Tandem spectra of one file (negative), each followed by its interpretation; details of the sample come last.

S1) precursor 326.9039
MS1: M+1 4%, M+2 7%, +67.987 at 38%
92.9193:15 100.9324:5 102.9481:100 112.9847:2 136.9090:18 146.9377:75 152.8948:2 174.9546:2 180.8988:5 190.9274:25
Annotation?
Likely inorganic or metal-containing ion. Observed at 0.1 min. CE 35.

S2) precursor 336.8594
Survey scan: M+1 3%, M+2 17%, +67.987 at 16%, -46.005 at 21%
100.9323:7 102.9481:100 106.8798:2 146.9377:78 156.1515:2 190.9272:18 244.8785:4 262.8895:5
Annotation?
Likely inorganic or metal-containing ion. Observed at 0.1 min. CE 35.

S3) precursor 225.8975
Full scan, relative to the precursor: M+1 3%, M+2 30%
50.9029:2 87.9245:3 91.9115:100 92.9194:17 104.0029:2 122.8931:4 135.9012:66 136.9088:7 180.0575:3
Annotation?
Likely inorganic or metal-containing ion. Observed at 0.1 min. CE 35.

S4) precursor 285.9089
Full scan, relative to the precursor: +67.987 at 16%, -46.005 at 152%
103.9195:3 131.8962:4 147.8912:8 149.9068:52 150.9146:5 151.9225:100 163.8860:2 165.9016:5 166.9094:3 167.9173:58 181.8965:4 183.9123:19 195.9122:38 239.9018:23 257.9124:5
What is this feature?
Likely inorganic or metal-containing ion. Observed at 0.1 min. CE 35.

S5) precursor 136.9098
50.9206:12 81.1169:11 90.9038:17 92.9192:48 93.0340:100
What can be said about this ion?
Neutral losses: CO2 to 92.9192. The spectrum may be mixed. Observed at 0.1 min. CE 35.

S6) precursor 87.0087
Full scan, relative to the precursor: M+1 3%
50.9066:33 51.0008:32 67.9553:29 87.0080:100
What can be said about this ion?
Ion formula probably C3H3O3-. Observed at 0.1 min. CE 35.

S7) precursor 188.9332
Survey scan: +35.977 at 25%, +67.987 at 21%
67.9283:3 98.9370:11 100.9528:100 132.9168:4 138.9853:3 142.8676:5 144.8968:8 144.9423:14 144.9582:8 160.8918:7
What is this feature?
Likely inorganic or metal-containing ion. Observed at 0.1 min. CE 35.

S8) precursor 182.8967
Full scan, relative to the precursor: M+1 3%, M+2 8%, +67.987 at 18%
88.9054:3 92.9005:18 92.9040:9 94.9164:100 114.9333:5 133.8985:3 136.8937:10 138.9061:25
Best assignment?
Likely inorganic or metal-containing ion. Observed at 0.1 min. CE 35.

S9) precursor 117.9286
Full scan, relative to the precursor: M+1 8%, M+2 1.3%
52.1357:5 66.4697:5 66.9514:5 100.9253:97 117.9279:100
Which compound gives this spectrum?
Likely inorganic or metal-containing ion. A better scan would help confirm this. Observed at 0.1 min. CE 35.

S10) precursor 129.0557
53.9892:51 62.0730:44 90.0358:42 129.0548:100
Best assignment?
Ion formula probably C6H9O3-. The spectrum may be mixed. Observed at 0.1 min. CE 35.

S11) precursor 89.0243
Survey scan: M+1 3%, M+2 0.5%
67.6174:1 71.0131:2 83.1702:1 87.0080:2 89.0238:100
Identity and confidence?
Likely Lactic acid, CC(O)C(=O)O (C3H6O3, [M-H]-). Observed at 0.1 min. CE 35.

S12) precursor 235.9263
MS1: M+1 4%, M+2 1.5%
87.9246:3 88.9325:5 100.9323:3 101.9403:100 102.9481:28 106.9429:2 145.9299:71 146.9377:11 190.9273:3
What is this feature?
Likely inorganic or metal-containing ion. Observed at 0.1 min. CE 35.

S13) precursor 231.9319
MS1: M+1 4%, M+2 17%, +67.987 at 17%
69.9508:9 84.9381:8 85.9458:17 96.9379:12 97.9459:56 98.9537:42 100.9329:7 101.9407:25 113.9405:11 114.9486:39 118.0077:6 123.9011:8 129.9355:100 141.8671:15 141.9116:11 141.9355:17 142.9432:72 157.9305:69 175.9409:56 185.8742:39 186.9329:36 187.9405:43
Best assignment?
Likely inorganic or metal-containing ion. Observed at 0.1 min. CE 35.

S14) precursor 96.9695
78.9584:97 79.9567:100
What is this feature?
The ion is H2O4P-. May be an in-source fragment. The spectrum may be mixed. Observed at 0.2 min. CE 35.

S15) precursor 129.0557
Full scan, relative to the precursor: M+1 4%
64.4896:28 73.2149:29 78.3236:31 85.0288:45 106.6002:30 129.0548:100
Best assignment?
The ion is C6H9O3-. A better scan would help confirm this. Observed at 0.2 min. CE 35.

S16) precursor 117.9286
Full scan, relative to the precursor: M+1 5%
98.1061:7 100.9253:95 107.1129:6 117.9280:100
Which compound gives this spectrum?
Likely inorganic or metal-containing ion. A better scan would help confirm this. Observed at 0.2 min. CE 35.

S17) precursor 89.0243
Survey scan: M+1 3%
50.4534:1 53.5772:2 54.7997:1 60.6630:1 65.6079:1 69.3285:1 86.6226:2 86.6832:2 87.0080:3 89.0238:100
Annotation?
The ion is C3H5O3-. A better scan would help confirm this. Observed at 0.2 min. CE 35.

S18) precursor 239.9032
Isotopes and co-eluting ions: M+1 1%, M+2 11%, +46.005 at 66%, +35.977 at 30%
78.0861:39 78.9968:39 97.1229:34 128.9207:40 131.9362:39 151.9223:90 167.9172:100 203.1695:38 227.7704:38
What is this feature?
Likely inorganic or metal-containing ion. Observed at 0.2 min. CE 35.

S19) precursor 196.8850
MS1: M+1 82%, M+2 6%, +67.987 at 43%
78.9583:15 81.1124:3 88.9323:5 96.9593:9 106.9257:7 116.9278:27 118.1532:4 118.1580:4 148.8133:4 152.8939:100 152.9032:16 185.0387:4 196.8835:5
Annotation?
Likely inorganic or metal-containing ion. Observed at 0.2 min. CE 35.

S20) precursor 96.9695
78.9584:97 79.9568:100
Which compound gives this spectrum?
The ion is H2O4P-. May be an in-source fragment. The spectrum may be mixed. Observed at 0.3 min. CE 35.

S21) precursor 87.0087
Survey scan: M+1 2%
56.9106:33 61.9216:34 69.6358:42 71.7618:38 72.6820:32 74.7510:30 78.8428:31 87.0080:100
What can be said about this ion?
Ion formula probably C3H3O3-. Another ion of the same compound would help confirm this. Much of the strong signal is not assigned to this ion. Observed at 0.3 min. CE 35.

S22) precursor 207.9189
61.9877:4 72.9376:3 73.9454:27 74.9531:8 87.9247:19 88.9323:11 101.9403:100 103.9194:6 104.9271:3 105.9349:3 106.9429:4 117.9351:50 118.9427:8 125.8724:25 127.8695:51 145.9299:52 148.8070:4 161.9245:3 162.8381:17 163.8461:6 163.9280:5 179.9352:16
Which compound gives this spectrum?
Likely inorganic or metal-containing ion. The spectrum may be mixed. Observed at 0.3 min. CE 35.

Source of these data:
Species: Homo sapiens
MS platform: Thermo Fusion Tribrid Orbitrap
Study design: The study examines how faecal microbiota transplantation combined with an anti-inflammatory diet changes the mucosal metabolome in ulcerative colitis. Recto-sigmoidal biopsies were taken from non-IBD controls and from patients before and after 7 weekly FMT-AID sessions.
Sample metadata: material: colon biopsy; treatment: none (non-IBD control); clinical group: non-IBD control; factor: Control; chromatography: Reversed phase; ACQUITY UPLC CSH C18 (100 x 1 mm, 1.7 um)
Dataset: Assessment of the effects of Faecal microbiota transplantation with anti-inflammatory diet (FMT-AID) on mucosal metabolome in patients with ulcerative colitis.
